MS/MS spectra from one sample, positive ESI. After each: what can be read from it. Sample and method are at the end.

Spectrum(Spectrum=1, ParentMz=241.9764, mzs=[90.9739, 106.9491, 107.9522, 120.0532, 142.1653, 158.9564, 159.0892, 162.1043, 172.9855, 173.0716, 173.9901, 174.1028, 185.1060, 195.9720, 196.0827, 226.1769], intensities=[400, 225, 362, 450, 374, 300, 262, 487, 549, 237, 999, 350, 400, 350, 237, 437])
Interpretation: Ion formula probably C10H6Cl2NO2+. A better scan would help confirm this. RT = 10.2 min

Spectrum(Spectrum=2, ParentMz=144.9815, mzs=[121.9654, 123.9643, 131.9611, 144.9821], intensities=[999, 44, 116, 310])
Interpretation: Reads as inorganic or metal-containing ion. Confidence 0.80. RT = 10.2 min

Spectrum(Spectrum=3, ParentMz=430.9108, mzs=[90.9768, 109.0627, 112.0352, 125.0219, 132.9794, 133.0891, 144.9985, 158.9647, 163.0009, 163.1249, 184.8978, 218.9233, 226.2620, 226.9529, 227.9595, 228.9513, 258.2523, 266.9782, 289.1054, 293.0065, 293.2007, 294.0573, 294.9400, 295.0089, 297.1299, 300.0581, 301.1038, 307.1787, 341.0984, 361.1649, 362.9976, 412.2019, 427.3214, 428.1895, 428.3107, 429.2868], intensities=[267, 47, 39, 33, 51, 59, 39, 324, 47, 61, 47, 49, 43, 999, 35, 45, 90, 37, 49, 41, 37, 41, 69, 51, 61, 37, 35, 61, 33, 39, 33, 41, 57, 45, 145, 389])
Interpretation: Reads as inorganic or metal-containing ion. A better scan would help confirm this. Confidence 0.75. RT = 10.2 min

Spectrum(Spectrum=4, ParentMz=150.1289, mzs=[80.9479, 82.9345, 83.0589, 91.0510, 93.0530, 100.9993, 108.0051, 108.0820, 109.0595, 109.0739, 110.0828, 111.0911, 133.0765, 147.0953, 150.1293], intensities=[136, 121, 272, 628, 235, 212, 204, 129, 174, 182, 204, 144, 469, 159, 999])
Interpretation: Losses from the precursor: C3H6 to 108.0820. Fragments with one fitting formula: 108.0820 C7H10N+. RT = 10.3 min

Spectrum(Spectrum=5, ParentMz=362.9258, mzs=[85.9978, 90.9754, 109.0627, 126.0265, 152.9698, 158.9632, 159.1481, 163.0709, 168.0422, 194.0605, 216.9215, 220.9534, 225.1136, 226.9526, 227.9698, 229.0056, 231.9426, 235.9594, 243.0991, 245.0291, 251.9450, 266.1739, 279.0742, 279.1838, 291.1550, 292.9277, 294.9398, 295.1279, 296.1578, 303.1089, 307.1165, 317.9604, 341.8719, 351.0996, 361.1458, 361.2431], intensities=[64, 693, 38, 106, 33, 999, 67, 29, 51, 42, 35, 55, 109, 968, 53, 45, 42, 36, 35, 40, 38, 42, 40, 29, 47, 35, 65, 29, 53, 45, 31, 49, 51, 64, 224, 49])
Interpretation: Reads as inorganic or metal-containing ion. Confidence 0.80. RT = 10.3 min

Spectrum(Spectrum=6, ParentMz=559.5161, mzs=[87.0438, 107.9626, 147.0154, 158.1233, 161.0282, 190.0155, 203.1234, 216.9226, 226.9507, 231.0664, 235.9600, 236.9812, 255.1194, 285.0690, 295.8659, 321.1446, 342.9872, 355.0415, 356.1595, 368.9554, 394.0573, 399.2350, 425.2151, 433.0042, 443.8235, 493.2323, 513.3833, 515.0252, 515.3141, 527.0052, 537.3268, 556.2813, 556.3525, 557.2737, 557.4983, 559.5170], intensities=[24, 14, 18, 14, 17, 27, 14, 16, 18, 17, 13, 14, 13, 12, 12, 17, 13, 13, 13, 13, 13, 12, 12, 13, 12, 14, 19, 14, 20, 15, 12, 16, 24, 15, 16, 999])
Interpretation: Ion formula probably C34H68N2NaO2+. Another ion of the same compound would help confirm this. RT = 10.3 min

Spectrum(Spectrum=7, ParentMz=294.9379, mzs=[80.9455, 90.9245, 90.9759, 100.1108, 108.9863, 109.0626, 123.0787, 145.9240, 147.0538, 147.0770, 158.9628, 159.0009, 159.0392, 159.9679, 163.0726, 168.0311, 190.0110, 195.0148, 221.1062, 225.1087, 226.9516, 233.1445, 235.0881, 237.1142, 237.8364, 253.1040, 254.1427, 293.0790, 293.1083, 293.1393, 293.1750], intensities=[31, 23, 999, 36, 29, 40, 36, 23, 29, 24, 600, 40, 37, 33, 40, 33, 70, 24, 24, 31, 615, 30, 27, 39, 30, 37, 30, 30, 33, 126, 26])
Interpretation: Reads as inorganic or metal-containing ion. Confidence 0.80. RT = 10.3 min

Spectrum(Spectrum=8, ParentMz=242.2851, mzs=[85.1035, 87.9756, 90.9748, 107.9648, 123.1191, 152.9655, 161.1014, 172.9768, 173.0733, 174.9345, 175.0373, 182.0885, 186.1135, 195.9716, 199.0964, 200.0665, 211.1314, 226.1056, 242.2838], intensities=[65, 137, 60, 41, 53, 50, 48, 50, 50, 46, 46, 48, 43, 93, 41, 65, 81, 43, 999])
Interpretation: Ion formula probably C16H36N+. A better scan would help confirm this. RT = 10.4 min

Spectrum(Spectrum=9, ParentMz=537.5360, mzs=[168.0400, 170.0300, 190.0211, 191.0151, 233.0276, 271.7454, 281.2962, 282.2173, 282.2805, 283.2833, 299.3054, 300.3062, 310.3070, 337.1060, 469.8571, 534.2840, 535.3663, 537.5356], intensities=[21, 21, 39, 20, 36, 22, 294, 21, 999, 182, 207, 52, 33, 21, 20, 22, 20, 822], ann=["", "", "", "", "", "", "C18H37N2+", "", "C18H36NO+", "", "C18H39N2O+", "", "", "", "", "", "", "C34H69N2O2+ precursor"])
Interpretation: Tentatively N-[2-(hexadecanoylamino)ethyl]hexadecanamide, CCCCCCCCCCCCCCCC(=O)NCCNC(=O)CCCCCCCCCCCCCCC or a related isomer (C34H68N2O2, [M+H]+). A better scan would help confirm this. Confidence 0.59. RT = 10.4 min.
Possible structures for C34H68N2O2 [M+H]+ (probability): N-[2-(hexadecanoylamino)ethyl]hexadecanamide, CCCCCCCCCCCCCCCC(=O)NCCNC(=O)CCCCCCCCCCCCCCC: 59% | something else: 41%

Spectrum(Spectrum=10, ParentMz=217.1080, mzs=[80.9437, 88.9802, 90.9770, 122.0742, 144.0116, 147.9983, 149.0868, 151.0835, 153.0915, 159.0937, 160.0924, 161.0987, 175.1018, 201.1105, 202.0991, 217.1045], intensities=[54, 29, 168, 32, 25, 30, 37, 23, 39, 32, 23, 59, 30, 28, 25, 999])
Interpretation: Reads as inorganic or metal-containing ion. A better scan would help confirm this. Confidence 0.75. RT = 10.4 min

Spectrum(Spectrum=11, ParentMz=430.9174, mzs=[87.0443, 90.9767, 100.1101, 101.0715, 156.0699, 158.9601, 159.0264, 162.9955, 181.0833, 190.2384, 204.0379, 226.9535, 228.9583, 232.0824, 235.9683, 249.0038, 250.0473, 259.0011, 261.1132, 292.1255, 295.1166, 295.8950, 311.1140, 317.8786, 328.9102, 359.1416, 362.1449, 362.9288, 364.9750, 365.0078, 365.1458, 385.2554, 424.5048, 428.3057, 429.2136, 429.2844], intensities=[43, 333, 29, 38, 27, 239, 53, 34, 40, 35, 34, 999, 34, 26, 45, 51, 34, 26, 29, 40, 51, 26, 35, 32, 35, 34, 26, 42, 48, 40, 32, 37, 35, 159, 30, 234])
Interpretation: Reads as inorganic or metal-containing ion. Confidence 0.80. RT = 10.5 min

Spectrum(Spectrum=12, ParentMz=164.1185, mzs=[82.0628, 83.0595, 105.0311, 107.0113, 123.0568, 123.0950, 124.0584, 124.0864, 125.0735, 147.0765, 147.0954, 148.0889, 149.0847, 164.1162], intensities=[193, 68, 68, 56, 78, 205, 87, 999, 131, 75, 84, 143, 65, 445], ann=["", "C4H7N2+ (C5H7N lost)", "", "", "", "", "", "C6H10N3+ (C3H4 lost)", "", "", "", "", "", ""])
Interpretation: Ion formula probably C9H14N3+. A better scan would help confirm this. Confidence 0.75. RT = 10.5 min

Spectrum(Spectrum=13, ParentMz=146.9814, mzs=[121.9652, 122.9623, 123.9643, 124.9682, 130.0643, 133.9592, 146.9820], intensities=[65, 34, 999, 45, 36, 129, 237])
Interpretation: Reads as inorganic or metal-containing ion. Confidence 0.80. RT = 10.5 min

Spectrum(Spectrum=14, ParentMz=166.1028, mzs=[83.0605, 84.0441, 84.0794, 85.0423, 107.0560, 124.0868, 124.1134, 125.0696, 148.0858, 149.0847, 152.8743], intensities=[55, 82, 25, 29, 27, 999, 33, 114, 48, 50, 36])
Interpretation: No annotation. RT = 10.5 min

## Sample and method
Acquired on: impact
This injection: method: C18 reverse phase, ESI positive, Maxis Impact HD; run type: blank
Title: Malawi Legume Study
Repository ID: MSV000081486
